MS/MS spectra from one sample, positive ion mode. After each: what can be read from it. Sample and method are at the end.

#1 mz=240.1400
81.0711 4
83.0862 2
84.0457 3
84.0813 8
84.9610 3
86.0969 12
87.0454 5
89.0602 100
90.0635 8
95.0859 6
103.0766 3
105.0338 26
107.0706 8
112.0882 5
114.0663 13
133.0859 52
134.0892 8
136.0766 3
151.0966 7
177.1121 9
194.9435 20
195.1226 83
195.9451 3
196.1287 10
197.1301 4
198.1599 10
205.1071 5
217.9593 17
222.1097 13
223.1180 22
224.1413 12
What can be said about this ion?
Fragments with one fitting formula: 95.0859 C7H11+, 89.0602 C4H9O2+, 86.0969 C5H12N+. Commonly read as 89.0602 (polyethylene glycol unit), though other structures fit. Formula: undetermined. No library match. Elutes at 68 s.

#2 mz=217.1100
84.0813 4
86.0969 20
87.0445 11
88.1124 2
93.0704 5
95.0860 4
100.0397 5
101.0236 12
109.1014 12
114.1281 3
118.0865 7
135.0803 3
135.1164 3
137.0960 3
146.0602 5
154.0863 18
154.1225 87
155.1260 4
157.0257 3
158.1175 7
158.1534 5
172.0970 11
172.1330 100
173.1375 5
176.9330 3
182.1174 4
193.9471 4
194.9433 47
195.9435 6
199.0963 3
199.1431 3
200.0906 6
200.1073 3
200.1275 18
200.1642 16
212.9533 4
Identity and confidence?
Fragments with one fitting formula: 109.1014 C8H13+, 93.0704 C7H9+, 86.0969 C5H12N+. Commonly read as 86.0969 (leucine or isoleucine immonium), though other structures fit. Formula: undetermined. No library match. Elutes at 78 s.

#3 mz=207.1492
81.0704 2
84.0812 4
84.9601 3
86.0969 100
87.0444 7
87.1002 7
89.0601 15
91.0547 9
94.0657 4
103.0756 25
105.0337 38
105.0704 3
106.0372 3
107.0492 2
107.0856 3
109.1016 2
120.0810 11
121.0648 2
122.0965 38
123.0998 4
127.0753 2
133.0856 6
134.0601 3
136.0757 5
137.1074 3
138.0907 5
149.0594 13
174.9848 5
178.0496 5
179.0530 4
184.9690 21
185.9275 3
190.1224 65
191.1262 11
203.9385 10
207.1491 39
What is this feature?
[M+H]+ of C12H18N2O, probably N-(5-aminopentyl)benzamide, NCCCCCNC(=O)c1ccccc1. Likely class: Benzene and substituted derivatives. Elutes at 79 s.
Peaks:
  86.0969: C5H12N+ from *CCCCCN
  91.0547: C7H7+ (C5H12N2O lost)
  105.0337: C7H5O+ benzoyl
  120.0810: C8H10N+ (C4H9NO lost)
  122.0965: C8H12N+ (C4H7NO lost)
  136.0757: C8H10NO+ from *CNC(=O)c1ccccc1
  138.0907: C8H12NO+ (C4H7N lost)
  190.1224: C12H16NO+ (NH3 lost)
  207.1491: C12H19N2O+ (precursor)
Ranked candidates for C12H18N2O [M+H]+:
  0.73 N-(5-aminopentyl)benzamide, NCCCCCNC(=O)c1ccccc1
  0.27 not listed

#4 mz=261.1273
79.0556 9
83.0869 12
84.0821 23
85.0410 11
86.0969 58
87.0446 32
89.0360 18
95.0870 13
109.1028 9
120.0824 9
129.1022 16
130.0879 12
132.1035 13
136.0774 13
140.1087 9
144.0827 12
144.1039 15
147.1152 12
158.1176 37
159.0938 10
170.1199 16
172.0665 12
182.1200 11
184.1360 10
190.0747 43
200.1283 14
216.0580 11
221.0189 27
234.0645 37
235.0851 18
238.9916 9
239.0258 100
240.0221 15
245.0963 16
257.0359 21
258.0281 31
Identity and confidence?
Fragments with one fitting formula: 87.0446 C4H7O2+, 86.0969 C5H12N+. Commonly read as 86.0969 (leucine or isoleucine immonium), though other structures fit. Formula: undetermined. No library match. Elutes at 80 s.

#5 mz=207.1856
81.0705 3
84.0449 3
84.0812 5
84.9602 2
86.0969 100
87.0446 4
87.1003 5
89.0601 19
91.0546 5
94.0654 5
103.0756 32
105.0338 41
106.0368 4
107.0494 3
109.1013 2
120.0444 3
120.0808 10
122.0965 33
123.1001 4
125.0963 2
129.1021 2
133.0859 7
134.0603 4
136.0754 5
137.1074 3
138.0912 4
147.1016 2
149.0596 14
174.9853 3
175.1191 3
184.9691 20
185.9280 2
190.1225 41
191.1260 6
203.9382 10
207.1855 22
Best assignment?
Likely formula C13H22N2 ([M+H]+, ion C13H23N2+). Elutes at 81 s.

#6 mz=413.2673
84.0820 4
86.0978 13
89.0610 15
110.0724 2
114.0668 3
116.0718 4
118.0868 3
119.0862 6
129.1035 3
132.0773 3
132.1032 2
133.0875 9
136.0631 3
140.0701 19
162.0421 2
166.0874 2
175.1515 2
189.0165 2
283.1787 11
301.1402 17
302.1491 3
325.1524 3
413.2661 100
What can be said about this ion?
Fragments with one fitting formula: 166.0874 C9H12NO2+, 119.0862 C9H11+, 118.0868 C5H12NO2+. Formula: undetermined. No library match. Elutes at 81 s.

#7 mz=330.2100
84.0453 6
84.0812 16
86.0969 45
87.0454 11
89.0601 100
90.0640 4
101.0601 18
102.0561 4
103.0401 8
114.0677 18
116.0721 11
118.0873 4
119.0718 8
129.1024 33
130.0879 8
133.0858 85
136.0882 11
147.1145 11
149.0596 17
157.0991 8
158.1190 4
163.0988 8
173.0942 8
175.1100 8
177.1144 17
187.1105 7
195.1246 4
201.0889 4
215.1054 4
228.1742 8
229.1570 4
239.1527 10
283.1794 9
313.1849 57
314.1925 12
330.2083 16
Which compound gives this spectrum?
Tentative composition C13H32NO8+. A better scan would help confirm this. Elutes at 82 s.
Peaks:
  89.0601: C4H9O2+
  101.0601: C5H9O2+
  103.0401: C4H7O3+
  136.0882: C9H12O+•
  149.0596: C9H9O2+ (C4H23NO6 lost)
  177.1144: C11H15NO+•
  239.1527: C13H21NO3+•
  313.1849: C13H29O8+ (NH3 lost)

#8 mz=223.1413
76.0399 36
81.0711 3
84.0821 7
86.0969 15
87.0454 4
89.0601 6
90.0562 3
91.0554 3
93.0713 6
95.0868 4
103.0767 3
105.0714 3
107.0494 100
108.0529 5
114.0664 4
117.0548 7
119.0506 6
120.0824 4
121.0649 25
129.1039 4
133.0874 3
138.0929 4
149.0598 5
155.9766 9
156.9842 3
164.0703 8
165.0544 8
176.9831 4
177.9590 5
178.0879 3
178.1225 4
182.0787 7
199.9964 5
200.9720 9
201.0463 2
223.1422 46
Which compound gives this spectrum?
Fragments with one fitting formula: 89.0601 C4H9O2+, 86.0969 C5H12N+, 76.0399 C2H6NO2+. Commonly read as 86.0969 (leucine or isoleucine immonium), though other structures fit. Formula: undetermined. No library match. Elutes at 82 s.

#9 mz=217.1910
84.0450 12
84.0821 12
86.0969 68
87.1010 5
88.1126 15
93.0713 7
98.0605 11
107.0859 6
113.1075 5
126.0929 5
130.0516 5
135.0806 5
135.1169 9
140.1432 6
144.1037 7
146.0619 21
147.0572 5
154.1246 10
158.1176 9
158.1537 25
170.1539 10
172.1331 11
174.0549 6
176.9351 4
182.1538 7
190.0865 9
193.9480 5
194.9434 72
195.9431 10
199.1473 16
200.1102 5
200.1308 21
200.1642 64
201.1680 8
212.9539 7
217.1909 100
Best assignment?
Tentative composition C11H25N2O2+. Elutes at 85 s.
Peaks:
  84.0450: C4H6NO+ (C7H19NO lost)
  86.0969: C5H12N+ (C6H13NO2 lost)
  88.1126: C5H14N+ (C6H11NO2 lost)
  98.0605: C5H8NO+ (C6H17NO lost)
  107.0859: C8H11+ (C3H14N2O2 lost)
  113.1075: C6H13N2+ (C5H12O2 lost)
  135.1169: C10H15+ (CH10N2O2 lost)
  140.1432: C9H18N+ (C2H7NO2 lost)
  158.1176: C8H16NO2+ (C3H9N lost)
  158.1537: C9H20NO+ (C2H5NO lost)
  170.1539: C10H20NO+ (CH5NO lost)
  172.1331: C9H18NO2+ (C2H7N lost)
  182.1538: C11H20NO+ (H2O + NH3 lost)
  200.1642: C11H22NO2+ (NH3 lost)
  217.1909: C11H25N2O2+ (precursor)

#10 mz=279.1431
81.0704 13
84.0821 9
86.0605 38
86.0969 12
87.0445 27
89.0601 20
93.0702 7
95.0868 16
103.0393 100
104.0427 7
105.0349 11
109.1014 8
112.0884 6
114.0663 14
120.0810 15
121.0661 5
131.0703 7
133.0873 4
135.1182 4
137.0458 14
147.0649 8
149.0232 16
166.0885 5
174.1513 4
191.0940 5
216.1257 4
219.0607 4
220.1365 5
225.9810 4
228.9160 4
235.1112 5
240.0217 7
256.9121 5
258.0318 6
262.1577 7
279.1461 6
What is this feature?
Fragments with one fitting formula: 120.0810 C8H10N+, 114.0663 C4H8N3O+, 109.1014 C8H13+, 103.0393 C4H7O3+, 93.0702 C7H9+, 89.0601 C4H9O2+, 87.0445 C4H7O2+, 86.0969 C5H12N+, 86.0605 C4H8NO+, 81.0704 C6H9+. Commonly read as 89.0601 (polyethylene glycol unit), though other structures fit. Formula: undetermined. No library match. Elutes at 86 s.

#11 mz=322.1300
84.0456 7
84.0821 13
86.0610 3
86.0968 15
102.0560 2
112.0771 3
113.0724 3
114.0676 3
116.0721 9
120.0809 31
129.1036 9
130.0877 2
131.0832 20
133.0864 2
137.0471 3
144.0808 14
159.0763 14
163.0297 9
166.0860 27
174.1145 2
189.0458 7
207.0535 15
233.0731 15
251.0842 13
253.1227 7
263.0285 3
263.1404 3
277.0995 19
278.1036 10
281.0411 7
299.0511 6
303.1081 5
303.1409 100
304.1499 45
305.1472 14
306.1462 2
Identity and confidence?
Fragments with one fitting formula: 144.0808 C10H10N+, 120.0809 C8H10N+, 86.0968 C5H12N+. Commonly read as 120.0809 (phenylalanine immonium), though other structures fit. Formula: undetermined. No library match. Elutes at 89 s.

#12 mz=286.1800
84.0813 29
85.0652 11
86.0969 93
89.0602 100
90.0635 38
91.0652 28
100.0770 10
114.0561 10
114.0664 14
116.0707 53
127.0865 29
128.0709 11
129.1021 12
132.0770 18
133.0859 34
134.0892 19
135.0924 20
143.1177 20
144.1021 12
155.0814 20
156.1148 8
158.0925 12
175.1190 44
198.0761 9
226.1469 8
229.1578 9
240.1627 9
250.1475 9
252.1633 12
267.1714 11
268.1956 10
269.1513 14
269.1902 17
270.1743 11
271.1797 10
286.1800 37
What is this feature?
Fragments with one fitting formula: 135.0924 C8H11N2+, 128.0709 C6H10NO2+, 116.0707 C5H10NO2+, 89.0602 C4H9O2+, 86.0969 C5H12N+, 85.0652 C5H9O+, 84.0813 C5H10N+. Commonly read as 89.0602 (polyethylene glycol unit), 86.0969 (leucine or isoleucine immonium), 84.0813 (lysine or pipecolate immonium), though other structures fit. Formula: undetermined. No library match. Elutes at 91 s.

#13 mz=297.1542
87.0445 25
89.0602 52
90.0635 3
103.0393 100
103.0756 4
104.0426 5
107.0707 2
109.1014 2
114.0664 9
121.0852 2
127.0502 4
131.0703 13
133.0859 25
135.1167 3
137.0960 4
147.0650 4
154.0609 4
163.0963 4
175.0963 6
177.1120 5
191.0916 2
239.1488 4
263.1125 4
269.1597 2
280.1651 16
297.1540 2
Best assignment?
Likely magnesium adduct ion: MgC17H23NO2+. Elutes at 91 s.

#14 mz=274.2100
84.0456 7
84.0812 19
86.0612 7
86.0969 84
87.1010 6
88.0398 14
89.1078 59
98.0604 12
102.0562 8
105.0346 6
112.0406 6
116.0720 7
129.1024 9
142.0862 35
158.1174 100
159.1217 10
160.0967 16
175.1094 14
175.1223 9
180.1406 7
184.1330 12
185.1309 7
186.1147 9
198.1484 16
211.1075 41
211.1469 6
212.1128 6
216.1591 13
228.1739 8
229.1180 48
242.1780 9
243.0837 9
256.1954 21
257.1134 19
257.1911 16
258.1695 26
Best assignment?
Fragments with one fitting formula: 89.1078 C4H13N2+. Formula: undetermined. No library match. Elutes at 91 s.

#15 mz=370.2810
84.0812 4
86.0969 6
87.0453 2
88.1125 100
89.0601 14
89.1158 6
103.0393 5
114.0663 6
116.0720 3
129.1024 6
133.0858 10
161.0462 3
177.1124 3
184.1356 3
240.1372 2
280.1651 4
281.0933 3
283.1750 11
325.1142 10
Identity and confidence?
Fragments with one fitting formula: 129.1024 C6H13N2O+, 114.0663 C4H8N3O+, 89.0601 C4H9O2+, 88.1125 C5H14N+, 86.0969 C5H12N+. Tentative formulas, best first: C18H36N5O3+, score 0.24. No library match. Elutes at 92 s.

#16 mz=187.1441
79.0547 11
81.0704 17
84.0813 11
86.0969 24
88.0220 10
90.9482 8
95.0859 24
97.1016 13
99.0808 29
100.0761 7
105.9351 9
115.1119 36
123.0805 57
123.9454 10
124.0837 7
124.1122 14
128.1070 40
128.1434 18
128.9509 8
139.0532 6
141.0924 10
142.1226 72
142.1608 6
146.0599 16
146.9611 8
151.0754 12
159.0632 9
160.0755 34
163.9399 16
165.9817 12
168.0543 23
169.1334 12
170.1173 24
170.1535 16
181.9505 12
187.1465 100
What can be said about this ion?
Losses from the precursor: NH3 to 170.1173, H2O to 169.1334, CH3NO to 142.1226. Tentative formulas, best first: C9H19N2O2+, score 0.90. The first would be C9H18N2O2 as [M+H]+. Under C9H19N2O2+: fragment formulas: 170.1173 C9H16NO2+, 169.1334 C9H17N2O+, 142.1226 C8H16NO+, 128.1434 C8H18N+, 128.1070 C7H14NO+, 124.1122 C8H14N+, 123.0805 C8H11O+, 115.1119 C7H15O+, 100.0761 C5H10NO+, 99.0808 C6H11O+, 97.1016 C7H13+, 95.0859 C7H11+, 86.0969 C5H12N+, 84.0813 C5H10N+, 81.0704 C6H9+, 79.0547 C6H7+. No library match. Elutes at 93 s.

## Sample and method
Species: Homo sapiens
Mass spectrometer: Q Exactive
Study design: Skin swabs from the left hip of two human corpses were collected at multiple time points during a forensic decomposition study. The design follows days since placement and the transition before and after body rupture.
Preparation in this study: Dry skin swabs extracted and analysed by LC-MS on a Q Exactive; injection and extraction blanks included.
Material: skin swab, left hip (dry swab)
Time: 18 days since placement
Clinical group: post rupture
Title: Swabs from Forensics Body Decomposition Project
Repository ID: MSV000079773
